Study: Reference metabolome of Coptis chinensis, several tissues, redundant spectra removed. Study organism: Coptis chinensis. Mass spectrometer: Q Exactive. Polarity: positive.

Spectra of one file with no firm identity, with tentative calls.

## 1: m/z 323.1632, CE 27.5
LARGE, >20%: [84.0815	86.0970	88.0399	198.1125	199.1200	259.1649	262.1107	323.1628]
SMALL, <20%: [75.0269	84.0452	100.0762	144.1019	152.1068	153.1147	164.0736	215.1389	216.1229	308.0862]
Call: Fragments with one fitting formula: 144.1019 C7H14NO2+, 100.0762 C5H10NO+, 88.0399 C3H6NO2+, 86.0970 C5H12N+, 84.0815 C5H10N+. Ranked ion formulas (unconfirmed): C13H27N2O5S+ 0.39. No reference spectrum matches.

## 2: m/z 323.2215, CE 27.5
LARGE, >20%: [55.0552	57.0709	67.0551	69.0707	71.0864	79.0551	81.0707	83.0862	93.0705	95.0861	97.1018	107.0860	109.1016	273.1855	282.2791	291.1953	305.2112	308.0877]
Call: Composition C19H31O4+; not identified further.
Fragment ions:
- 55.0552: C4H7+
- 57.0709: C4H9+
- 67.0551: C5H7+
- 69.0707: C5H9+
- 71.0864: C5H11+
- 79.0551: C6H7+
- 81.0707: C6H9+
- 83.0862: C6H11+
- 93.0705: C7H9+
- 95.0861: C7H11+
- 97.1018: C7H13+
- 107.0860: C8H11+
- 109.1016: C8H13+
- 273.1855: C18H25O2+ (CH6O2 lost)
- 291.1953: C18H27O3+ (CH4O lost)
- 305.2112: C19H29O3+ (H2O lost)

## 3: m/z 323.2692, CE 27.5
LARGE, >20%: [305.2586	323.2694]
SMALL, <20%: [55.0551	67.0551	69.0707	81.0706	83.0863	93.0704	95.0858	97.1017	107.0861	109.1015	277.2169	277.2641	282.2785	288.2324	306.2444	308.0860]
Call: Best ion formula, uncertain: C19H35N2O2+.
Fragment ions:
- 55.0551: C4H7+
- 67.0551: C5H7+
- 69.0707: C5H9+
- 81.0706: C6H9+
- 83.0863: C6H11+
- 93.0704: C7H9+
- 95.0858: C7H11+
- 97.1017: C7H13+
- 107.0861: C8H11+
- 109.1015: C8H13+
- 277.2169: C18H29O2+ (CH6N2 lost)
- 277.2641: C18H33N2+ (CH2O2 lost)
- 288.2324: C19H30NO+ (H2O + NH3 lost)
- 305.2586: C19H33N2O+ (H2O lost)
- 323.2694: precursor

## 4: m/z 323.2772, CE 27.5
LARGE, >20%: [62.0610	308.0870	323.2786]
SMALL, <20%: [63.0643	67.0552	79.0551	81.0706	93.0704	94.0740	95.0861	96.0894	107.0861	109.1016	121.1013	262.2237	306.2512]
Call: Fragments with one fitting formula: 121.1013 C9H13+, 109.1016 C8H13+, 107.0861 C8H11+, 95.0861 C7H11+, 93.0704 C7H9+. Formula: undetermined. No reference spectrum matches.

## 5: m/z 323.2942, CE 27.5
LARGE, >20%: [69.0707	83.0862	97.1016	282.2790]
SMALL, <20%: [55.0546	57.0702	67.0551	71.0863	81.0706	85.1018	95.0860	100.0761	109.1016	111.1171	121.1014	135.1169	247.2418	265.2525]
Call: Best ion formula, uncertain: C21H39O2+.
Fragment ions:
- 55.0546: C4H7+
- 57.0702: C4H9+
- 67.0551: C5H7+
- 69.0707: C5H9+
- 71.0863: C5H11+
- 81.0706: C6H9+
- 83.0862: C6H11+
- 85.1018: C6H13+
- 95.0860: C7H11+
- 97.1016: C7H13+
- 109.1016: C8H13+
- 111.1171: C8H15+
- 121.1014: C9H13+
- 135.1169: C10H15+
- 247.2418: C18H31+ (C3H8O2 lost)
- 265.2525: C18H33O+ (C3H6O lost)

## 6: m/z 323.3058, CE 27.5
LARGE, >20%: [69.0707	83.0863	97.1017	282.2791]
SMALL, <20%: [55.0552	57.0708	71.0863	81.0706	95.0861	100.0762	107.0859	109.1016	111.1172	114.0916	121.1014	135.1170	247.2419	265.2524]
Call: Ranked ion formulas (unconfirmed): C20H39N2O+ 0.53. The first would be C20H38N2O as [M+H]+. If C20H39N2O+: main product ions: 282.2791 C18H36NO+, 265.2524 C18H33O+, 247.2419 C18H31+, 135.1170 C10H15+, 121.1014 C9H13+, 114.0916 C6H12NO+, 111.1172 C8H15+, 109.1016 C8H13+, 107.0859 C8H11+, 100.0762 C5H10NO+, 97.1017 C7H13+, 95.0861 C7H11+, 83.0863 C6H11+, 81.0706 C6H9+, 71.0863 C5H11+, 69.0707 C5H9+, 57.0708 C4H9+, 55.0552 C4H7+. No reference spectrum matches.

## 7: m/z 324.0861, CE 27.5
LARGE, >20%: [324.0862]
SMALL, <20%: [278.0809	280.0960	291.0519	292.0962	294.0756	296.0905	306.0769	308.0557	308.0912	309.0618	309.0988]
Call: Best ion formula, uncertain: C18H14NO5+.

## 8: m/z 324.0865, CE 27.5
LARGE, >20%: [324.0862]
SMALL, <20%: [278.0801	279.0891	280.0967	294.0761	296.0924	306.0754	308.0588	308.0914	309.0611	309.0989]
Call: Best ion formula, uncertain: C18H14NO5+.

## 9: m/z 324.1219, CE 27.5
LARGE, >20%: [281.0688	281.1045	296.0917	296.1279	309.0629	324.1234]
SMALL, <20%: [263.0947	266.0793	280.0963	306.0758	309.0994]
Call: Mass differences fit CO to 296.1279, C2H4 to 296.0917. Formula: undetermined. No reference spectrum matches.

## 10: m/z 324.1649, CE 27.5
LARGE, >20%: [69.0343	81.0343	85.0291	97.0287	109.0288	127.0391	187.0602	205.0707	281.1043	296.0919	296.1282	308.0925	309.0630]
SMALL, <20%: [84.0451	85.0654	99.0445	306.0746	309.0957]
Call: Best ion formula, uncertain: C13H26NO8+.
Fragment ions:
- 69.0343: C4H5O+
- 81.0343: C5H5O+
- 85.0291: C4H5O2+
- 85.0654: C5H9O+
- 97.0287: C5H5O2+
- 99.0445: C5H7O2+
- 109.0288: C6H5O2+
- 127.0391: C6H7O3+
- 205.0707: C8H13O6+

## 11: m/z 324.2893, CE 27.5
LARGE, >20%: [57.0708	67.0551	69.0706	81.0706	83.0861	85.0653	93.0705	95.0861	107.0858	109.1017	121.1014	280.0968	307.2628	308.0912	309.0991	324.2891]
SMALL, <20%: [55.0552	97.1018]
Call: Likely formula C20H34O2 ([M+NH4]+, ion C20H38NO2+).
Fragment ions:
- 55.0552: C4H7+
- 57.0708: C4H9+
- 67.0551: C5H7+
- 69.0706: C5H9+
- 81.0706: C6H9+
- 83.0861: C6H11+
- 85.0653: C5H9O+
- 93.0705: C7H9+
- 95.0861: C7H11+
- 97.1018: C7H13+
- 107.0858: C8H11+
- 109.1017: C8H13+
- 121.1014: C9H13+
- 307.2628: C20H35O2+ (NH3 lost)
- 324.2891: precursor

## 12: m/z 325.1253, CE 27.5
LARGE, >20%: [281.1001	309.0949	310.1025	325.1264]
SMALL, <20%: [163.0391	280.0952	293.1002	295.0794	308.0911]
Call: Mass differences fit CH4O to 293.1002. Ranked ion formulas (unconfirmed): C14H22NaO7+ 0.29. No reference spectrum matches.

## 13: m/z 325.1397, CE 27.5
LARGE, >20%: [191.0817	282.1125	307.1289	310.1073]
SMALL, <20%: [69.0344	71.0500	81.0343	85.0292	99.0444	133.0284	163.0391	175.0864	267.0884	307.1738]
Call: Mass differences fit H2O to 307.1289. Fragments with one fitting formula: 99.0444 C5H7O2+. Formula: undetermined. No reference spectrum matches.

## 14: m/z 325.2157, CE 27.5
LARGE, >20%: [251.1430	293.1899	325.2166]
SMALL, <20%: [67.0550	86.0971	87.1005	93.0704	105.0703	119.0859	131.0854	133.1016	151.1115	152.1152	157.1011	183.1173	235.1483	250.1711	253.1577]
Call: Mass differences fit CH4O to 293.1899. Fragments with one fitting formula: 157.1011 C12H13+, 133.1016 C10H13+, 131.0854 C10H11+, 119.0859 C9H11+, 105.0703 C8H9+, 93.0704 C7H9+, 86.0971 C5H12N+. Formula: undetermined. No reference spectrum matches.

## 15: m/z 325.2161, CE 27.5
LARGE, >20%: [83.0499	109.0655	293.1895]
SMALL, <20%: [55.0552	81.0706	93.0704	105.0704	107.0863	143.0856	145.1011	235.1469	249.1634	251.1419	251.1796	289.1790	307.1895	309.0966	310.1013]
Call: Likely formula C22H28O2 ([M+H]+, ion C22H29O2+).
Candidates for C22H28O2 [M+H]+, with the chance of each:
- Etonogestrel, C#CC1(O)CCC2C3CCC4=CC(=O)CCC4C3C(=C)CC21CC 36%
- C#CC1(C(C)=O)CCC2C3CCC4=CC(=O)CCC4C3CCC21C 9%
- C#CC1(O)CCC2C3CCC4=CC(=O)CCC4C3C(C=C)CC21C 7%
- C=CC(=O)C1CCC2C3C=CC4=CC(=O)CCC4(C)C3CCC12C 5%
- not listed 43%
Fragment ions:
- 55.0552: C4H7+
- 81.0706: C6H9+
- 83.0499: C5H7O+
- 93.0704: C7H9+
- 105.0704: C8H9+
- 107.0863: C8H11+
- 109.0655: C7H9O+
- 143.0856: C11H11+
- 145.1011: C11H13+
- 249.1634: C19H21+ (C3H8O2 lost)
- 251.1796: C19H23+ (C3H6O2 lost)
- 293.1895: C21H25O+ (CH4O lost)

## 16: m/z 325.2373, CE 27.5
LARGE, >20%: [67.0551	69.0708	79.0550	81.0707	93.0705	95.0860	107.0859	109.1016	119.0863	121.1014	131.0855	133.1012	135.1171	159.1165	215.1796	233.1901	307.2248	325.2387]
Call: Probably MG 16:3, C19H32O4, as [M+H]+.
Fragment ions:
- 67.0551: C5H7+
- 69.0708: C5H9+
- 79.0550: C6H7+
- 81.0707: C6H9+
- 93.0705: C7H9+
- 95.0860: C7H11+
- 107.0859: C8H11+
- 109.1016: C8H13+
- 119.0863: C9H11+
- 121.1014: C9H13+
- 131.0855: C10H11+
- 133.1012: C10H13+
- 135.1171: C10H15+
- 159.1165: C12H15+
- 215.1796: C16H23+
- 233.1901: C16H25O+ (C3H8O3 lost)
- 325.2387: precursor

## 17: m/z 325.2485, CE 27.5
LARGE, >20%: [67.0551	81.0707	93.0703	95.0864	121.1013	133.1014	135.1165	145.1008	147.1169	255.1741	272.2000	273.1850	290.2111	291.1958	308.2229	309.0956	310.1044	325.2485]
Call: Best ion formula, uncertain: C18H33N2O3+. The call may need more than this one scan.
Fragment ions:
- 67.0551: C5H7+
- 81.0707: C6H9+
- 93.0703: C7H9+
- 95.0864: C7H11+
- 121.1013: C9H13+
- 133.1014: C10H13+
- 135.1165: C10H15+
- 145.1008: C11H13+
- 147.1169: C11H15+
- 272.2000: C18H26NO+ (2 H2O + NH3 lost)
- 290.2111: C18H28NO2+ (H2O + NH3 lost)
- 308.2229: C18H30NO3+ (NH3 lost)
- 325.2485: precursor

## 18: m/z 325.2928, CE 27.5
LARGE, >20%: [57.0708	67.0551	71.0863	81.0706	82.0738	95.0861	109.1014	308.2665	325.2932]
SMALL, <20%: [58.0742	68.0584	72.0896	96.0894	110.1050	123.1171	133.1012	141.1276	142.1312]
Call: Mass differences fit NH3 to 308.2665. Fragments with one fitting formula: 123.1171 C9H15+, 109.1014 C8H13+, 95.0861 C7H11+, 81.0706 C6H9+. Formula: undetermined. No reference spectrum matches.

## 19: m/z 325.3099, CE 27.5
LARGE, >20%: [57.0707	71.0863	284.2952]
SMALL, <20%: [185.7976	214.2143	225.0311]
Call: Likely formula C21H40O2 ([M+H]+, ion C21H41O2+). Some main peaks are unassigned, so the spectrum may be mixed.

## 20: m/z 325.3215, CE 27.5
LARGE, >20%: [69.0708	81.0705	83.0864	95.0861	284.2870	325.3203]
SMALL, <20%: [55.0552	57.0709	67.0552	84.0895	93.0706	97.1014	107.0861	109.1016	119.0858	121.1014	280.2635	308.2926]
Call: Best ion formula, uncertain: C20H41N2O+.
Fragment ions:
- 55.0552: C4H7+
- 57.0709: C4H9+
- 67.0552: C5H7+
- 69.0708: C5H9+
- 81.0705: C6H9+
- 83.0864: C6H11+
- 93.0706: C7H9+
- 95.0861: C7H11+
- 97.1014: C7H13+
- 107.0861: C8H11+
- 109.1016: C8H13+
- 119.0858: C9H11+
- 121.1014: C9H13+
- 280.2635: C18H34NO+ (C2H7N lost)
- 325.3203: precursor

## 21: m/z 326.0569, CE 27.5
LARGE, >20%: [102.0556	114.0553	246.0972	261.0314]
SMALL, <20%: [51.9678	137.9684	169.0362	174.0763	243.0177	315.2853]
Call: Fragments with one fitting formula: 114.0553 C5H8NO2+, 102.0556 C4H8NO2+. Formula: undetermined. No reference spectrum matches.

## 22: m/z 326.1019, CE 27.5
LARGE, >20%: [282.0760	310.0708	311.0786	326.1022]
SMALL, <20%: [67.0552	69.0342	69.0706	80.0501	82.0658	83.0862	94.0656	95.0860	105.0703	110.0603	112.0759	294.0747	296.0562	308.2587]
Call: Likely formula C18H15NO5 ([M+H]+, ion C18H16NO5+).
Fragment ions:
- 69.0342: C4H5O+
- 69.0706: C5H9+
- 80.0501: C5H6N+
- 82.0658: C5H8N+
- 94.0656: C6H8N+
- 105.0703: C8H9+
- 110.0603: C6H8NO+
- 112.0759: C6H10NO+
- 282.0760: C16H12NO4+ (C2H4O lost)
- 296.0562: C16H10NO5+ (C2H6 lost)
- 310.0708: C17H12NO5+ (CH4 lost)
- 311.0786: C17H13NO5+•
- 326.1022: precursor

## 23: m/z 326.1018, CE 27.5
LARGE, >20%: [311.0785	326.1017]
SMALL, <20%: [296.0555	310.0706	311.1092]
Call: Likely formula C18H15NO5 ([M+H]+, ion C18H16NO5+).
Fragment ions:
- 296.0555: C16H10NO5+ (C2H6 lost)
- 310.0706: C17H12NO5+ (CH4 lost)
- 311.0785: C17H13NO5+•
- 326.1017: precursor

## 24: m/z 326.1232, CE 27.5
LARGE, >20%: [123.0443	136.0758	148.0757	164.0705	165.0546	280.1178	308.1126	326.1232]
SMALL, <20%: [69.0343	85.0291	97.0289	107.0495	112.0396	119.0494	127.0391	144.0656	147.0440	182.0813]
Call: Likely N-Fructosyl tyrosine, O=C(O)C(Cc1ccc(O)cc1)NCC1(O)OC(CO)C(O)C1O or a close isomer (C15H21NO8, [M+H-H2O]+). Likely class: Carboxylic acids and derivatives.
Candidates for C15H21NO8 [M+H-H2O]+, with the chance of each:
- N-Fructosyl tyrosine, O=C(O)C(Cc1ccc(O)cc1)NCC1(O)OC(CO)C(O)C1O 25%
- N-(1-deoxy-fructopyranos-1-yl)-tyrosine betaine, O=C(O)C(Cc1ccc(O)cc1)NCC1(O)OCC(O)C(O)C1O 12%
- O=C(O)C(Cc1ccc(O)cc1)NCC(=O)C(O)C(O)C(O)CO 8%
- O=C(O)C(Cc1ccc(O)cc1)NC1(CO)OC(CO)C(O)C1O 7%
- not listed 48%
Fragment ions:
- 69.0343: C4H5O+
- 85.0291: C4H5O2+
- 97.0289: C5H5O2+
- 107.0495: C7H7O+
- 112.0396: C5H6NO2+
- 119.0494: C8H7O+
- 123.0443: C7H7O2+
- 127.0391: C6H7O3+
- 136.0758: C8H10NO+
- 144.0656: C6H10NO3+
- 147.0440: C9H7O2+
- 148.0757: C9H10NO+
- 164.0705: C9H10NO2+
- 165.0546: C9H9O3+
- 182.0813: C9H12NO3+
- 280.1178: C14H18NO5+ (CH2O2 lost)
- 308.1126: C15H18NO6+ (H2O lost)
- 326.1232: precursor

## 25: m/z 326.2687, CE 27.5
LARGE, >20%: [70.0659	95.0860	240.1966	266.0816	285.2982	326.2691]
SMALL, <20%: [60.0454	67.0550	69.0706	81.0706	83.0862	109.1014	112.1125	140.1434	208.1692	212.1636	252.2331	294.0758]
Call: Likely formula C19H35NO3 ([M+H]+, ion C19H36NO3+).
Fragment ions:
- 60.0454: C2H6NO+
- 67.0550: C5H7+
- 69.0706: C5H9+
- 70.0659: C4H8N+
- 81.0706: C6H9+
- 83.0862: C6H11+
- 95.0860: C7H11+
- 109.1014: C8H13+
- 112.1125: C7H14N+
- 140.1434: C9H18N+
- 208.1692: C13H22NO+
- 240.1966: C14H26NO2+ (C5H10O lost)
- 252.2331: C16H30NO+ (C3H6O2 lost)
- 326.2691: precursor
